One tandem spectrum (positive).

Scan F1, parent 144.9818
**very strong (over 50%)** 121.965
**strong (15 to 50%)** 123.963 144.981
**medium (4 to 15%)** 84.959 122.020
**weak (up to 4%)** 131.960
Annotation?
Best ion formula, uncertain: C2H7ClO3P+. A better scan would help confirm this. Much of the strong signal is not assigned to this ion. Retention 9.5 min.

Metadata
Organism: Citrus medica
Mass spectrometer: maXis 4G
Study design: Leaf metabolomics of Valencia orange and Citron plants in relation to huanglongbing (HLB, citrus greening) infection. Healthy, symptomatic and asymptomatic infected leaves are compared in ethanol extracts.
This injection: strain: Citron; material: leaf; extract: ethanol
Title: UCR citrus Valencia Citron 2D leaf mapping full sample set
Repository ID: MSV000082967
